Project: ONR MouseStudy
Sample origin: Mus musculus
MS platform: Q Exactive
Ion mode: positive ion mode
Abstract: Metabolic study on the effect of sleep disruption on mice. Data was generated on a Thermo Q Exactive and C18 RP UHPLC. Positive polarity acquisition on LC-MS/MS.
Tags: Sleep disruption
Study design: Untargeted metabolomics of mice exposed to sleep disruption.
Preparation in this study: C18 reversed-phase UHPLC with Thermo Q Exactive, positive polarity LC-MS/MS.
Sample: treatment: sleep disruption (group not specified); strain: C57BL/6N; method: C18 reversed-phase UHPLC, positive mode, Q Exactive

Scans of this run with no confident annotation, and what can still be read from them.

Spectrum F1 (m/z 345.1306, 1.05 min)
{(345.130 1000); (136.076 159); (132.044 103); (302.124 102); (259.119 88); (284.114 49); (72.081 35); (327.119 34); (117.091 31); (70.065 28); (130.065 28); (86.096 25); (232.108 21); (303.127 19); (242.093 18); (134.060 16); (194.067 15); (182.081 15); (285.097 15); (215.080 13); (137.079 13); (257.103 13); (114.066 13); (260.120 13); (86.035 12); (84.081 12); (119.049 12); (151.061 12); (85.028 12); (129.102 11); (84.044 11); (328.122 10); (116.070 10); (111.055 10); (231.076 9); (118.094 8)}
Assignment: Mass differences fit H2O to 327.119, HNCO to 302.124. Low-mass fragments fit 130.065 C9H8N+, 116.070 C5H10NO2+, 114.066 C4H8N3O+, 111.055 C5H7N2O+, 86.096 C5H12N+, 85.028 C4H5O2+, 84.081 C5H10N+, 84.044 C4H6NO+, 72.081 C4H10N+, 70.065 C4H8N+. Commonly read as 130.065 (indole methylene), 86.096 (leucine or isoleucine immonium), 70.065 (proline immonium), though other structures fit. Ranked ion formulas (unconfirmed): C15H17N6O4+ 0.40; C14H21N2O8+ 0.15. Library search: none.

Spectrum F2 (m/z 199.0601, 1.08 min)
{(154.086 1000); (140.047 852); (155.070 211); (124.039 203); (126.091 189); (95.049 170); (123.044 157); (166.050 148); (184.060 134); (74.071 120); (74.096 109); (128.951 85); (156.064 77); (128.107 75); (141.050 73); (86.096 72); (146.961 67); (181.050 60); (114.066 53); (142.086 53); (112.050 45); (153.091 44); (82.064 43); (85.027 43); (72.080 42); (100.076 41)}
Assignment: The ion is C9H11O5+. Much of the strong signal is not assigned to this ion.

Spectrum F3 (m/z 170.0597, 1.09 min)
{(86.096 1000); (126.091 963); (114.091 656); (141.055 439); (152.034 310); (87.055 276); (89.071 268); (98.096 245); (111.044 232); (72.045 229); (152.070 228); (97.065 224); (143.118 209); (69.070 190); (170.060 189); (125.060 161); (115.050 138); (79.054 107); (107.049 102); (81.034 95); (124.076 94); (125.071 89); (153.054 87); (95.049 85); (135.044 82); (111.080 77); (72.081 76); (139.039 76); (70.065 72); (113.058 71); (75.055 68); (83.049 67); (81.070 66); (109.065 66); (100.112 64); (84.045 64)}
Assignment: The ion is C11H8NO+. Another ion of the same compound would help confirm this. Much of the strong signal is not assigned to this ion.

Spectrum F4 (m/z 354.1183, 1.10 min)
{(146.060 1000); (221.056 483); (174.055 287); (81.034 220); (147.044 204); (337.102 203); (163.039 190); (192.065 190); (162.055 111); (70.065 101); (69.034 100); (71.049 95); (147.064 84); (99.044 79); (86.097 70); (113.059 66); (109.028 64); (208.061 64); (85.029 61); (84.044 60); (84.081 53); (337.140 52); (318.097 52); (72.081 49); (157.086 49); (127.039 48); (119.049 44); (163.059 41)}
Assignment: Ion C16H20NO8+, likely [M+H]+ of C16H19NO8; structure open. Confidence 0.74.
Structure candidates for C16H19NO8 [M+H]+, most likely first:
  2-oxindole-3-acetyl-glucose, O=C(CC1C(=O)Nc2ccccc21)OC1OC(CO)C(O)C(O)C1O: 0.14
  O=C(Cc1c[nH]c2ccc(O)cc12)OC1C(O)C(O)C(O)C(O)C1O (in silico): 0.10
  other: 0.76
Annotated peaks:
  318.097: C16H16NO6+ (loss of 2 H2O)
  208.061: C10H10NO4+
  192.065: C10H10NO3+
  174.055: C10H8NO2+
  163.039: C9H7O3+
  162.055: C9H8NO2+
  157.086: C8H13O3+
  147.044: C9H7O2+
  146.060: C9H8NO+
  127.039: C6H7O3+
  119.049: C8H7O+
  113.059: C6H9O2+
  109.028: C6H5O2+
  99.044: C5H7O2+
  86.097: C5H12N+
  85.029: C4H5O2+
  84.081: C5H10N+
  84.044: C4H6NO+
  81.034: C5H5O+
  72.081: C4H10N+
  71.049: C4H7O+
  70.065: C4H8N+
  69.034: C4H5O+

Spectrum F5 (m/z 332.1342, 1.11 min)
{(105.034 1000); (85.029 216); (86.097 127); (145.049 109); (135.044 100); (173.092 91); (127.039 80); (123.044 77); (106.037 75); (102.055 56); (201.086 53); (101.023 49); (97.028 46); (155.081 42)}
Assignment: Ion C14H22NO8+, likely [M+NH4]+ of C14H18O8; structure open. Confidence 0.85.
Structure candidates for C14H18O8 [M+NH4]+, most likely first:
  O=C(OCOC1OC(CO)C(O)C(O)C1O)c1ccccc1 (in silico): 0.17
  other: 0.83
Annotated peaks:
  145.049: C6H9O4+
  135.044: C8H7O2+
  127.039: C6H7O3+
  123.044: C7H7O2+
  105.034: C7H5O+
  101.023: C4H5O3+
  97.028: C5H5O2+
  85.029: C4H5O2+

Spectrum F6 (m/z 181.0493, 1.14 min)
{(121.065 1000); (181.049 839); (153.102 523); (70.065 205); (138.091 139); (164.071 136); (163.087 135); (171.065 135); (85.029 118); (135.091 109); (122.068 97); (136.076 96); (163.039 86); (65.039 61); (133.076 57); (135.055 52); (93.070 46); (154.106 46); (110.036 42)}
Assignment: Low-mass fragments fit 85.029 C4H5O2+, 65.039 C5H5+. No formula scored well. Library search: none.

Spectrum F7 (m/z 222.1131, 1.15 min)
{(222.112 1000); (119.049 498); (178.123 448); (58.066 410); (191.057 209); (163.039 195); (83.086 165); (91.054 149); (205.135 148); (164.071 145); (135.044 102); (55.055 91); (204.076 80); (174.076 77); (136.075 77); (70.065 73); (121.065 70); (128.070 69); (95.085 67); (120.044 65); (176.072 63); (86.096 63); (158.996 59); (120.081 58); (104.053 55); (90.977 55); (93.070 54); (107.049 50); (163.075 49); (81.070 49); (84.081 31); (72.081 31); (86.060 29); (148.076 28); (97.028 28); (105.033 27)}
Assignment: Ion C12H16NO3+, likely [M+H]+ of C12H15NO3; structure open. Confidence 0.70.
Annotated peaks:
  222.112: C12H16NO3+ (precursor)
  178.123: C11H16NO+ (loss of CO2)
  164.071: C9H10NO2+ (loss of C3H6O)
  163.075: C10H11O2+ (loss of C2H5NO)
  163.039: C9H7O3+ (loss of C3H9N)
  148.076: C9H10NO+ (loss of C3H6O2)
  136.075: C8H10NO+ (loss of C4H6O2)
  135.044: C8H7O2+ (loss of C4H9NO)
  128.070: C6H10NO2+ (loss of C6H6O)
  121.065: C8H9O+
  120.081: C8H10N+
  120.044: C7H6NO+
  119.049: C8H7O+
  107.049: C7H7O+
  105.033: C7H5O+
  97.028: C5H5O2+
  95.085: C7H11+
  93.070: C7H9+
  91.054: C7H7+
  86.096: C5H12N+
  86.060: C4H8NO+
  84.081: C5H10N+
  83.086: C6H11+
  81.070: C6H9+
  72.081: C4H10N+
  70.065: C4H8N+
  58.066: C3H8N+
  55.055: C4H7+

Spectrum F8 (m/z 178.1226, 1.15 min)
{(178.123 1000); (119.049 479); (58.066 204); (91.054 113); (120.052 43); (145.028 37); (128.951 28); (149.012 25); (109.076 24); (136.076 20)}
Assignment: Likely trimethyl(phenacyl)azanium, C[N+](C)(C)CC(=O)c1ccccc1 (C11H16NO, [M]+). This scan alone may not settle the call. Confidence 0.72.
Structure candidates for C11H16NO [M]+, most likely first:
  trimethyl(phenacyl)azanium, C[N+](C)(C)CC(=O)c1ccccc1: 0.72
  other: 0.28
Annotated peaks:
  178.123: C11H16NO+ (precursor)
  136.076: C8H10NO+ (loss of C3H6)
  119.049: C8H7O+ from *CC(=O)c1ccccc1
  91.054: C7H7+ (loss of C4H9NO)
  58.066: C3H8N+ dimethyliminium

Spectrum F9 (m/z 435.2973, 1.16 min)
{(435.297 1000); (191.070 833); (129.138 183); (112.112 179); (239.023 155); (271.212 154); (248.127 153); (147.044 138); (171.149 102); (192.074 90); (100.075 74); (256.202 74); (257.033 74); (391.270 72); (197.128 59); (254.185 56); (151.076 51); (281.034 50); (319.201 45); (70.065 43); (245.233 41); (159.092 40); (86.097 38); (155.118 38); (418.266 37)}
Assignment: Best ion formula, uncertain: C23H39N4O4+. This scan alone may not settle the call. Confidence 0.70.
Annotated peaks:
  435.297: C23H39N4O4+ (precursor)
  391.270: C21H35N4O3+ (loss of C2H4O)
  319.201: C18H27N2O3+
  271.212: C13H27N4O2+
  256.202: C13H26N3O2+
  254.185: C13H24N3O2+
  248.127: C14H18NO3+
  245.233: C12H29N4O+
  197.128: C10H17N2O2+
  191.070: C11H11O3+
  171.149: C9H19N2O+
  159.092: C10H11N2+
  155.118: C8H15N2O+
  151.076: C9H11O2+
  147.044: C9H7O2+
  129.138: C7H17N2+
  112.112: C7H14N+
  100.075: C5H10NO+
  86.097: C5H12N+
  70.065: C4H8N+

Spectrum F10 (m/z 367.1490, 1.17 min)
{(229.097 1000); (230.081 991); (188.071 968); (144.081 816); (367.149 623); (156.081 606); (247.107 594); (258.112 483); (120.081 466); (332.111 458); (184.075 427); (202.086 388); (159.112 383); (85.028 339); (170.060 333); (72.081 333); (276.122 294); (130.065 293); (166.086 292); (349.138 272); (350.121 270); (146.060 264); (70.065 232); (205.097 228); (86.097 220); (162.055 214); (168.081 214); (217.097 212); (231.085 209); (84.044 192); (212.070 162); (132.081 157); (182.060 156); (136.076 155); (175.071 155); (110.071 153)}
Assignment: Mass differences fit NH3 to 350.121, H2O to 349.138, H2O + NH3 to 332.111, C6H10O5 to 205.097. Ranked ion formulas (unconfirmed): C17H23N2O7+ 0.75. The first would be C17H22N2O7 as [M+H]+. Under C17H23N2O7+: fragment formulas: 350.121 C17H20NO7+, 349.138 C17H21N2O6+, 332.111 C17H18NO6+, 276.122 C15H18NO4+, 258.112 C15H16NO3+, 247.107 C13H15N2O3+, 230.081 C13H12NO3+, 229.097 C13H13N2O2+, 217.097 C12H13N2O2+, 205.097 C11H13N2O2+, 202.086 C12H12NO2+, 188.071 C11H10NO2+, 184.075 C12H10NO+, 182.060 C12H8NO+, 175.071 C6H11N2O4+, 170.060 C11H8NO+, 168.081 C12H10N+, 166.086 C9H12NO2+, 162.055 C9H8NO2+, 159.112 C7H15N2O2+, 156.081 C11H10N+, 146.060 C9H8NO+, 144.081 C10H10N+, 136.076 C8H10NO+, 132.081 C9H10N+, 130.065 C9H8N+, 120.081 C8H10N+, 86.097 C5H12N+, 85.028 C4H5O2+, 84.044 C4H6NO+, 72.081 C4H10N+, 70.065 C4H8N+. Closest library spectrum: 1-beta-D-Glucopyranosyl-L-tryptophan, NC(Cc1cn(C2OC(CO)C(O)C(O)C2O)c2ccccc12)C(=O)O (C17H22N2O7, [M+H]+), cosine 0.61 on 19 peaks; too weak to name it.

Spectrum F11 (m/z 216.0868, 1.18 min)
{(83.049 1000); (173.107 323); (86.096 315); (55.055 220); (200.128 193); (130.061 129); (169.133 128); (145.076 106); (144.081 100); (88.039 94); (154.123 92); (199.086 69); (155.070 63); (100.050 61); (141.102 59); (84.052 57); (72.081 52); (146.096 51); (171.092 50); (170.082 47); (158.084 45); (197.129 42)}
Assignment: Best ion formula, uncertain: C9H14NO5+. Confidence 0.82.
Annotated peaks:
  170.082: C8H12NO3+ (loss of CH2O2)
  155.070: C8H11O3+ (loss of CH3NO2)
  88.039: C3H6NO2+
  86.096: C5H12N+
  83.049: C5H7O+
  72.081: C4H10N+
  55.055: C4H7+

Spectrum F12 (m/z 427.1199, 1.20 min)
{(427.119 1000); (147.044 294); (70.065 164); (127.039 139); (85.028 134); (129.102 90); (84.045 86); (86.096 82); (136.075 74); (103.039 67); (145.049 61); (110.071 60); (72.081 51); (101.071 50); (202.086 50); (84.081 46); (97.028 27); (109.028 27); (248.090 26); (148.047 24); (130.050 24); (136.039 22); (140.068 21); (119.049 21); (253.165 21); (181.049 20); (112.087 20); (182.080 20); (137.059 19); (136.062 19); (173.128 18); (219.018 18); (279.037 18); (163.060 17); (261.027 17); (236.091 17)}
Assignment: Low-mass fragments fit 130.050 C5H8NO3+, 112.087 C5H10N3+, 110.071 C5H8N3+, 103.039 C4H7O3+, 101.071 C4H9N2O+, 86.096 C5H12N+, 85.028 C4H5O2+, 84.081 C5H10N+, 84.045 C4H6NO+, 72.081 C4H10N+, 70.065 C4H8N+. Commonly read as 110.071 (histidine immonium), 86.096 (leucine or isoleucine immonium), 84.081 (lysine or pipecolate immonium), though other structures fit. No formula scored well. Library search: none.

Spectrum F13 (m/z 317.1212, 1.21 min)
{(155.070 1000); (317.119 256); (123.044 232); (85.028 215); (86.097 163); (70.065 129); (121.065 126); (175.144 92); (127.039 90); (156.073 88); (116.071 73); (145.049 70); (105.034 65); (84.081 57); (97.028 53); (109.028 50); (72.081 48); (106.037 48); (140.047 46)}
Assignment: Low-mass fragments fit 116.071 C5H10NO2+, 86.097 C5H12N+, 85.028 C4H5O2+, 84.081 C5H10N+, 70.065 C4H8N+. Commonly read as 86.097 (leucine or isoleucine immonium), though other structures fit. No formula scored well. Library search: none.

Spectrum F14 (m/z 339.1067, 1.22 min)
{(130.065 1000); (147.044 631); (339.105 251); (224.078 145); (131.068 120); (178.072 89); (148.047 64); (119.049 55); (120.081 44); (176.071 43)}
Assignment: Best ion formula, uncertain: C14H20NaO8+. Another ion of the same compound would help confirm this. Much of the strong signal is not assigned to this ion.

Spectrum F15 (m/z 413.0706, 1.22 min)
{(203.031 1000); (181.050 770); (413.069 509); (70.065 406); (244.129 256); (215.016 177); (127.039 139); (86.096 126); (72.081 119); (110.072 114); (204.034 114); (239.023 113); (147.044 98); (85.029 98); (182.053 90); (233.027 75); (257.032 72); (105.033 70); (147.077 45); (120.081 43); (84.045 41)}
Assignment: Low-mass fragments fit 127.039 C6H7O3+, 86.096 C5H12N+, 85.029 C4H5O2+, 72.081 C4H10N+, 70.065 C4H8N+. Commonly read as 70.065 (proline immonium), though other structures fit. Ranked ion formulas (unconfirmed): C11H18N4O11P+ 0.23. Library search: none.
